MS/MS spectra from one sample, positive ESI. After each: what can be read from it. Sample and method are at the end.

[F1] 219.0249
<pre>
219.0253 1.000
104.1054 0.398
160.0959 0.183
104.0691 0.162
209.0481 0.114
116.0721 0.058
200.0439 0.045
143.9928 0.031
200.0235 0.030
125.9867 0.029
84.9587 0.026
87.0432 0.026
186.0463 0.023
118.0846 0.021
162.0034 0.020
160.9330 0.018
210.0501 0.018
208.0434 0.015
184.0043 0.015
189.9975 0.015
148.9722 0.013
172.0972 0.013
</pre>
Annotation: No formula scored well. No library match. tR 0.3 min.

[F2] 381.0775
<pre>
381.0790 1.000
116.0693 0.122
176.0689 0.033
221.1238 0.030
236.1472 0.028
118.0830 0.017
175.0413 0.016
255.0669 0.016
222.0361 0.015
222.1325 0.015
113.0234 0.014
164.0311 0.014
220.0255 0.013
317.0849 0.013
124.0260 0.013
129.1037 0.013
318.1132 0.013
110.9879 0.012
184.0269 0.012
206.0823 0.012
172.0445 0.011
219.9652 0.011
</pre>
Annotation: Fragments with one fitting formula: 116.0693 C5H10NO2+, 113.0234 C5H5O3+. No formula scored well. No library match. tR 0.3 min.

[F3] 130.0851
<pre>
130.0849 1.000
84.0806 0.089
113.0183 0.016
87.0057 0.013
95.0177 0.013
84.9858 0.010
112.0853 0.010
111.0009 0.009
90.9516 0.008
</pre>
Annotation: C6H12NO2+; most likely C6H11NO2 as [M+H]+. No structure assigned. A better scan would help confirm this. tR 0.3 min.
Candidates for C6H11NO2 [M+H]+, with the chance of each: N-Methyl-L-proline, CN1CCCC1C(=O)O 0.17; not listed 0.83
Fragment ions: 84.0806 C5H10N+ (CH2O2 lost); 130.0849 C6H12NO2+ precursor

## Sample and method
Sample origin: Citrus sinensis
Instrument: maXis 4G
Preparation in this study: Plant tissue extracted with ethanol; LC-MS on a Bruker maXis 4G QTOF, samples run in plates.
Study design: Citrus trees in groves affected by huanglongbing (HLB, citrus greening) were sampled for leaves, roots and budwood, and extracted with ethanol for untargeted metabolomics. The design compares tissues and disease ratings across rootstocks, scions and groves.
This injection: material: Roots; strain: Valencia; hlb disease rating: 5; genotype: rootstock: Swingle
Title: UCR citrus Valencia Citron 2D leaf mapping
